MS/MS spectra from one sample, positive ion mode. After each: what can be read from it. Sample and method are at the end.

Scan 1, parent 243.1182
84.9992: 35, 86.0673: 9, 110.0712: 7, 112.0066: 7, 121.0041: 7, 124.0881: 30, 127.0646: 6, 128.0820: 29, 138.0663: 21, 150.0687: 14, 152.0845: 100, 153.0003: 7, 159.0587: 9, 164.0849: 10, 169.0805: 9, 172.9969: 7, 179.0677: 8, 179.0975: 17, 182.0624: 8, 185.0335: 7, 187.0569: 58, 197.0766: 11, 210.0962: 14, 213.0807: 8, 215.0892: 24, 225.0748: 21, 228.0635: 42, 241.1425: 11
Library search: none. Formula: undetermined. Losses from the precursor: C2H6O to 197.0766. By mass alone: 110.0712 C5H8N3+. Eluted at 1.2 min.

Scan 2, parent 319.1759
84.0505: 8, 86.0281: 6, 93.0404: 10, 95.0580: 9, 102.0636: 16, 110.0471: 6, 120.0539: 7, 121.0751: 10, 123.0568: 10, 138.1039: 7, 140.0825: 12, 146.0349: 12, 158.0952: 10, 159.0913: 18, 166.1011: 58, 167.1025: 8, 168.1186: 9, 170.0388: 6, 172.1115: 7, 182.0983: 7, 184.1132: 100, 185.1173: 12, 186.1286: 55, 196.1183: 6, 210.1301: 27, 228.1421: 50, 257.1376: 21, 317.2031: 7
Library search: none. Formula: undetermined. By mass alone: 172.1115 C12H14N+, 159.0913 C10H11N2+, 121.0751 C7H9N2+. Eluted at 2.4 min.

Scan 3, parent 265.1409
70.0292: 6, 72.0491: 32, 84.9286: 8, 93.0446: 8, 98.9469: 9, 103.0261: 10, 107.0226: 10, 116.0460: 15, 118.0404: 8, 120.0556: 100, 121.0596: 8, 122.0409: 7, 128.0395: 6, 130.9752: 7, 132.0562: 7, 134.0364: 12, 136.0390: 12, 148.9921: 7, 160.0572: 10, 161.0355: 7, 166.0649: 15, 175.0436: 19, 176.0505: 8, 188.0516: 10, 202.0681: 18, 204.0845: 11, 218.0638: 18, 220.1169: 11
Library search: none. Formula: undetermined. By mass alone: 120.0556 C6H6N3+, 93.0446 C5H5N2+, 70.0292 C3H4NO+. Eluted at 2.2 min.

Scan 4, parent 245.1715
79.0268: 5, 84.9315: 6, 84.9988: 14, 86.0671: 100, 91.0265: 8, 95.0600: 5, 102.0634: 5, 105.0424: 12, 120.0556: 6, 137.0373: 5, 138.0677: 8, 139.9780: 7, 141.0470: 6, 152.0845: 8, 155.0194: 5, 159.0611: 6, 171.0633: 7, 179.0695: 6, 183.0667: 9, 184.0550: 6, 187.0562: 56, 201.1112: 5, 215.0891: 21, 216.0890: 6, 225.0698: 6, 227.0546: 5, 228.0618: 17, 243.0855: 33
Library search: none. Formula: undetermined. By mass alone: 95.0600 C5H7N2+. Eluted at 2.1 min.

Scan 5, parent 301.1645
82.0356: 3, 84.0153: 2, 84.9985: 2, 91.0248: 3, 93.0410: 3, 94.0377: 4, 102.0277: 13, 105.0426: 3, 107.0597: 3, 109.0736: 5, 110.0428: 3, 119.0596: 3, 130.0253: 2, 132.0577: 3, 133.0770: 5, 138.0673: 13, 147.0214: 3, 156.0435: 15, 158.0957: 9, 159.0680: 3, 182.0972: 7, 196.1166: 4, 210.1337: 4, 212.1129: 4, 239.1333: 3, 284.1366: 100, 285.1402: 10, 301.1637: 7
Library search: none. Candidate ion formulas, none certain: C14H22N4NaO2+ (score 0.20, explains 66%). Losses from the precursor: NH3 to 284.1366. By mass alone: 158.0957 C11H12N+. Eluted at 2.6 min.

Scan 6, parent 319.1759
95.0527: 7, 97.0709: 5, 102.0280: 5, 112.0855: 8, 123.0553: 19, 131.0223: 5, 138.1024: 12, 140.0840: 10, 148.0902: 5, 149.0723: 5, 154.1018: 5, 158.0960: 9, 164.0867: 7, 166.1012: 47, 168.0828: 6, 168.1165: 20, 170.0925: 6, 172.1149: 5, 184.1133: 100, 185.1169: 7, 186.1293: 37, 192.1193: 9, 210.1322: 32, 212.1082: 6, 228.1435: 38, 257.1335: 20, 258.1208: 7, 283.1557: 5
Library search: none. Formula: undetermined. By mass alone: 158.0960 C11H12N+, 138.1024 C7H12N3+, 123.0553 C6H7N2O+. Eluted at 2.2 min.

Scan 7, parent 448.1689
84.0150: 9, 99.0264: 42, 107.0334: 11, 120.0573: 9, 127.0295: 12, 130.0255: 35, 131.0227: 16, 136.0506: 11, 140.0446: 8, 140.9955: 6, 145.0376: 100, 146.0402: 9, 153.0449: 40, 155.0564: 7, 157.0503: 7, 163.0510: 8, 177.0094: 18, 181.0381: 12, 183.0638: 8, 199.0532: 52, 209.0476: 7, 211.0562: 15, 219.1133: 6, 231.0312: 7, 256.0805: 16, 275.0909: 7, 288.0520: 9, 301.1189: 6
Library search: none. Formula: undetermined. By mass alone: 140.0446 C5H6N3O2+, 107.0334 C3H7O4+. Eluted at 2.1 min.

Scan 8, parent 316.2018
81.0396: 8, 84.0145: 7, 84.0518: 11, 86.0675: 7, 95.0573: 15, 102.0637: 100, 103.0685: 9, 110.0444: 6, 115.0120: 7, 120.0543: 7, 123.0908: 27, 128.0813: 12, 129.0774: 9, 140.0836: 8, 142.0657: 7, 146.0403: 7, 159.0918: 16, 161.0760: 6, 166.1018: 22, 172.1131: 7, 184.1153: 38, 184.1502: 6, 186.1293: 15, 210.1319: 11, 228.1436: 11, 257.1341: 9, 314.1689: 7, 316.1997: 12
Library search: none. Formula: undetermined. By mass alone: 159.0918 C10H11N2+, 142.0657 C10H8N+, 128.0813 C5H10N3O+, 123.0908 C7H11N2+. Eluted at 2.4 min.

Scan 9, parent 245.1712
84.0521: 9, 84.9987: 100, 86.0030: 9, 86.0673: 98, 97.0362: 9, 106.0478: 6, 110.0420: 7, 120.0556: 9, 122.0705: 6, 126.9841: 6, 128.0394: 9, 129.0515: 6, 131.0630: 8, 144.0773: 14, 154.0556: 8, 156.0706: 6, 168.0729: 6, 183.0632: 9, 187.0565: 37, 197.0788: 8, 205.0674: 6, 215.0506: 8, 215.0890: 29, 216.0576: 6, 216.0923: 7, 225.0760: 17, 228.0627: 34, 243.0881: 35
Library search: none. Formula: undetermined. By mass alone: 122.0705 C6H8N3+. Eluted at 2.0 min.

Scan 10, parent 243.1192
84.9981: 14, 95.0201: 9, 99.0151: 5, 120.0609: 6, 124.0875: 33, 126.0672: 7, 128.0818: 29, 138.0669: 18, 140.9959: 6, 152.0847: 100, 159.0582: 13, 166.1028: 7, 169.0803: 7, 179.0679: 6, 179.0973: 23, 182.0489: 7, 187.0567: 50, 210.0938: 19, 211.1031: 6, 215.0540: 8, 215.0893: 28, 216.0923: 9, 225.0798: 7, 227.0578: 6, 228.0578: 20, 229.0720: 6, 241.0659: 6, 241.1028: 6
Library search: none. Formula: undetermined. Losses from the precursor: C4H8 to 187.0567. By mass alone: 128.0818 C5H10N3O+. Eluted at 1.3 min.

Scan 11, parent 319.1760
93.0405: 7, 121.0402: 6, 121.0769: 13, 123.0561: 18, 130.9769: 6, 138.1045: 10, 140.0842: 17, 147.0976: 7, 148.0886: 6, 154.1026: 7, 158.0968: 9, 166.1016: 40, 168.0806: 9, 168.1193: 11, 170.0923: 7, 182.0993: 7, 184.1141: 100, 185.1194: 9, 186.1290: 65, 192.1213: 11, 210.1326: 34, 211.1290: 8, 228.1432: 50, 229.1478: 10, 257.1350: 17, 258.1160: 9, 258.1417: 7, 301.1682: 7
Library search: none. Formula: undetermined. By mass alone: 170.0923 C7H12N3O2+, 158.0968 C11H12N+. Eluted at 2.2 min.

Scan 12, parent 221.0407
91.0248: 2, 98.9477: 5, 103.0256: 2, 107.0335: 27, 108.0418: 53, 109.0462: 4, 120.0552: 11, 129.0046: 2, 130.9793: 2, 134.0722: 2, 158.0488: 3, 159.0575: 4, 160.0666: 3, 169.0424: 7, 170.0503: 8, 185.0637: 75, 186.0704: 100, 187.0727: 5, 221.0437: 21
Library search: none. Formula: undetermined. Losses from the precursor: HCl to 185.0637. By mass alone: 107.0335 C3H7O4+. Eluted at 0.9 min.

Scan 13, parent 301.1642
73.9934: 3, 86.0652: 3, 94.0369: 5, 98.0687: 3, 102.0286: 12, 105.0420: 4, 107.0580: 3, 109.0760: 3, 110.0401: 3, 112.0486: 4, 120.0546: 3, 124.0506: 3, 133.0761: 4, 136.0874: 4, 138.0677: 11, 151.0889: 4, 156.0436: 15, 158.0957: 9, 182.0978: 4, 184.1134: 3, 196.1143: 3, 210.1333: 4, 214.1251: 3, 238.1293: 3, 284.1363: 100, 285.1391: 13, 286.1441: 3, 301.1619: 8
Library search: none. Candidate ion formulas, none certain: C14H22N4NaO2+ (score 0.53, explains 67%). The first would be C14H22N4O2 as [M+Na]+. Assuming C14H22N4NaO2+: main product ions: 284.1363 C14H19N3NaO2+, 158.0957 C11H12N+, 156.0436 C10H6NO+, 136.0874 C7H10N3+, 133.0761 C8H9N2+. Losses from the precursor: NH3 to 284.1363. Eluted at 2.5 min.

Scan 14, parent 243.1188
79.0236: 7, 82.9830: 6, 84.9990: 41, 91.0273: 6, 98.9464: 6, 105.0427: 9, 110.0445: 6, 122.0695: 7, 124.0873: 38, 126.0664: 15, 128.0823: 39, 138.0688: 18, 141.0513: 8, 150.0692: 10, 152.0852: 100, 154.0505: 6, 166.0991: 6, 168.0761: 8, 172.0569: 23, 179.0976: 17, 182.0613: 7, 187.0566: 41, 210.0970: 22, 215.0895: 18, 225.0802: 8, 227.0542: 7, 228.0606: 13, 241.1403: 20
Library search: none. Formula: undetermined. Losses from the precursor: C4H8 to 187.0566. By mass alone: 168.0761 C7H10N3O2+. Eluted at 1.0 min.

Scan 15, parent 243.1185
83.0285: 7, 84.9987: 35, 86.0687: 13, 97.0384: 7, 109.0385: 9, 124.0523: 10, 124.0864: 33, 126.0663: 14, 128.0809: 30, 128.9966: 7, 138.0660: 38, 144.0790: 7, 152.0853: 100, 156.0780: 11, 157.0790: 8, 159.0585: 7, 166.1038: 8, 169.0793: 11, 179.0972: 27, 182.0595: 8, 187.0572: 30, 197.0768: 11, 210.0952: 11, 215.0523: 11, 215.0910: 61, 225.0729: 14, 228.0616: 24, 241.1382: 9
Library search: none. Formula: undetermined. Losses from the precursor: C2H6O to 197.0768. By mass alone: 138.0660 C6H8N3O+. Eluted at 1.2 min.

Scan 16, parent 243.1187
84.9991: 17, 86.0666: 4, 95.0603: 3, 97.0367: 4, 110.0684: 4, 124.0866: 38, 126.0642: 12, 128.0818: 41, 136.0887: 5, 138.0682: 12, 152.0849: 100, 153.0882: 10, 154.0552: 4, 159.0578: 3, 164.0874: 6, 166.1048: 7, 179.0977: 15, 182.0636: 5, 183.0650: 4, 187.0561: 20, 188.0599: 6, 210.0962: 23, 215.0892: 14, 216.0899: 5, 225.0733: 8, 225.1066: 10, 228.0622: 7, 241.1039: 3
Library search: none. Formula: undetermined. Losses from the precursor: C4H8 to 187.0561. By mass alone: 128.0818 C5H10N3O+. Eluted at 1.6 min.

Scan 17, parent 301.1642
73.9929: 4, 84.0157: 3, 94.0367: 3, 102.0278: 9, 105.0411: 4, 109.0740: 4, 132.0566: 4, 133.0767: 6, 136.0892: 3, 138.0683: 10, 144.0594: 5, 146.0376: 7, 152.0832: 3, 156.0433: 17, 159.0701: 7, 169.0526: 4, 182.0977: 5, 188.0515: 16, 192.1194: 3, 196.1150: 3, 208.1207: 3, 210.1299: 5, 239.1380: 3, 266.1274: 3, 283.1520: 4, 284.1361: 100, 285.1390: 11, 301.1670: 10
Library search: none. Candidate ion formulas, none certain: C14H22N4NaO2+ (score 0.11, explains 54%). Losses from the precursor: NH3 to 284.1361. Eluted at 2.5 min.

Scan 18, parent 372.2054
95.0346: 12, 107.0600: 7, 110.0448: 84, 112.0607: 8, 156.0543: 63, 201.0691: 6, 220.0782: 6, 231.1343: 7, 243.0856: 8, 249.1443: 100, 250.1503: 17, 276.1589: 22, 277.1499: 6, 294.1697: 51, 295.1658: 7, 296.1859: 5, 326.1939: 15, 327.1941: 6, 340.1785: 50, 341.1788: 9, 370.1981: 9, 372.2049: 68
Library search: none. Formula: undetermined. Losses from the precursor: CH4O to 340.1785. By mass alone: 107.0600 C6H7N2+, 95.0346 C3H3N4+. Eluted at 1.3 min.

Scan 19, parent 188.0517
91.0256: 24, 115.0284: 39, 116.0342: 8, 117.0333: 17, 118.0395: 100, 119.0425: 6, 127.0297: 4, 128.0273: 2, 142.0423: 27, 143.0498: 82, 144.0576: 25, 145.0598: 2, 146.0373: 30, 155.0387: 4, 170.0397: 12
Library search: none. Formula: undetermined. Losses from the precursor: H2O to 170.0397. Eluted at 1.0 min.

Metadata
Source: Craterellus tubaeformis
Instrument: impact HD
Sample metadata: setting: wild collected, mushroom festival, rural; extract: methanol; material: mushroom fruiting body tissue
Project: Mount Pisgah Mushrooms 2019 Samples
